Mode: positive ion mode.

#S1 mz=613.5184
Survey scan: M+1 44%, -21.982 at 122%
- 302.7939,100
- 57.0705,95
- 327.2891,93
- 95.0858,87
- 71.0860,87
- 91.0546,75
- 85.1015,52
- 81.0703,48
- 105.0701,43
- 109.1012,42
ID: Ion formula C40H69O4+; adduct and structure open. Likely class: Glycerolipids. Confidence 1.00. RT 736 s. Energy setting: 30.

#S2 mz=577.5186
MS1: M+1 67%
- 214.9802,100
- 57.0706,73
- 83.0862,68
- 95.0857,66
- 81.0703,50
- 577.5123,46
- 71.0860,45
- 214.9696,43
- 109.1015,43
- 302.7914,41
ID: Tentative composition C37H69O4+. Some main peaks are unassigned, so the spectrum may be mixed. RT 736 s. Energy setting: 30.

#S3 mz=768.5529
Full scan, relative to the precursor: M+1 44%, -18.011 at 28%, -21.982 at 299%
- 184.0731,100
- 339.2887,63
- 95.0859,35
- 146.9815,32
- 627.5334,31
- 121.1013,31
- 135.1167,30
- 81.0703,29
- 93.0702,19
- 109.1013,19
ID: Tentative composition C43H79NO8P+. Likely class: Glycerophospholipids. Confidence 0.88. RT 737 s. Energy setting: 30.

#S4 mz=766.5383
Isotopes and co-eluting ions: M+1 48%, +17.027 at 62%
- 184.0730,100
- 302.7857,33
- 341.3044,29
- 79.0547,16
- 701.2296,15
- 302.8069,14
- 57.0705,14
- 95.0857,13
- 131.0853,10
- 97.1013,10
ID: Ion formula C43H77NO8P+; adduct and structure open. Likely class: Glycerophospholipids. This scan alone may not settle the call. Confidence 0.93. RT 737 s. Energy setting: 30.

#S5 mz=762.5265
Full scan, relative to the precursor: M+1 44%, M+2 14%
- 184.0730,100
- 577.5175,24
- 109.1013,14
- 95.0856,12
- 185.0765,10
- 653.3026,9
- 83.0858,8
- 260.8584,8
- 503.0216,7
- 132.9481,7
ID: Ion C40H77NO10P+, likely [M+H]+ of C40H76NO10P; structure open. Likely class: Glycerophospholipids. This scan alone may not settle the call. Confidence 0.93. RT 737 s. Energy setting: 30.

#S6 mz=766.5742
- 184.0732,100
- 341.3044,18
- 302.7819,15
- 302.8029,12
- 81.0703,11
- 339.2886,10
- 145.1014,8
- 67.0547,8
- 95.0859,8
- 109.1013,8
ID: Tentative composition C44H81NO7P+. Confidence 0.74. The spectrum may be mixed. RT 737 s. Energy setting: 30.

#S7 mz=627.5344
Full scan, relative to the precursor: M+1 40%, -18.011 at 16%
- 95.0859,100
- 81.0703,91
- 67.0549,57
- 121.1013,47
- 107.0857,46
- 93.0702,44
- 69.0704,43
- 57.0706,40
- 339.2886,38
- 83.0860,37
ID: Ion C41H71O4+, likely [M+H-H2O]+ of C41H72O5; structure open. Likely class: Glycerolipids. Confidence 0.83. RT 738 s. Energy setting: 30.

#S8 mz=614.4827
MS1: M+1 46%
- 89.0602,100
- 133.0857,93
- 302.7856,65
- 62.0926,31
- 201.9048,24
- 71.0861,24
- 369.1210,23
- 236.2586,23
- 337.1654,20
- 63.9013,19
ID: Ion C31H68NO10+, likely [M+NH4]+ of C31H64O10; structure open. Likely class: Organooxygen compounds. Confidence 0.75. RT 738 s. Energy setting: 30.
Chance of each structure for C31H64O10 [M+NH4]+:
- 43% CCCCCCCCCCCCCOCCOCCOCCOCCOCCOCCOCCOCCOCCO
- 6% CCCCCCCCOCCOCCOCCOCCOCCOCCOCCOCCOCCOCCCCC
- 51% other

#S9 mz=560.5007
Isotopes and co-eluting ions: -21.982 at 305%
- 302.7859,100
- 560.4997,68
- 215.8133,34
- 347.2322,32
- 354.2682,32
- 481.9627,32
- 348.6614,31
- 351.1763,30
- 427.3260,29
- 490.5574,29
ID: Ion formula C34H67NNaO3+; adduct and structure open. This ion alone may not settle the call. Some main peaks are unassigned, so the spectrum may be mixed. RT 738 s. Energy setting: 30.

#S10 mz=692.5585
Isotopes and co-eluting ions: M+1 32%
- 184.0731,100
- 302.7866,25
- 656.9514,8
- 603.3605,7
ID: Likely the lipid LPC 30:0 (C38H78NO7P, [M+H]+). Confidence 0.72. RT 739 s. Energy setting: 30.

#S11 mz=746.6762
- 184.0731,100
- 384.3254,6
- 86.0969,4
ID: Candidate ion formulas, none certain: C44H93NO5P+ (score 0.15, explains 93%). The spectrum may be mixed. RT 739 s. Energy setting: 30.

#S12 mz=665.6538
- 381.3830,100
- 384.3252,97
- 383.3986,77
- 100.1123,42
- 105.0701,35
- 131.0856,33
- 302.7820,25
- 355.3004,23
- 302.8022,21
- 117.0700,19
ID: Tentative composition C42H85N2O3+. The spectrum may be mixed. RT 740 s. Energy setting: 30.

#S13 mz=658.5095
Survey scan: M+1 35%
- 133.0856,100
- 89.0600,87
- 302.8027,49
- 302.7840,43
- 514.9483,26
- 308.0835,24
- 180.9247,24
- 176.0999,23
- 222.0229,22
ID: Tentative composition C33H72NO11+. RT 741 s. Energy setting: 30.

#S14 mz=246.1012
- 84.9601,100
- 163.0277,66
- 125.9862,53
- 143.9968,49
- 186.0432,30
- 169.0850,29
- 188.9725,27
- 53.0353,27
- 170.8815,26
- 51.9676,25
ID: Likely calcium adduct ion: CaC9H20NO4+. Confidence 0.51. RT 741 s. Energy setting: 30.

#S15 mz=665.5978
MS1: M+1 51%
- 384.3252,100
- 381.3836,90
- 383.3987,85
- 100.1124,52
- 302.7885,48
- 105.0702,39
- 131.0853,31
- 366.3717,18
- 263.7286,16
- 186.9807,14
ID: No annotation. RT 741 s. Energy setting: 30.

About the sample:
MS platform: Thermo Q Exactive HF-X Orbitrap
Run type: pooled QC
Method: data-dependent MS2, positive mode
Sample: chromatography: Reversed phase; Thermo Accucore C30 (150 x 2.1mm,2.6um); material: Hep3B Cells
Data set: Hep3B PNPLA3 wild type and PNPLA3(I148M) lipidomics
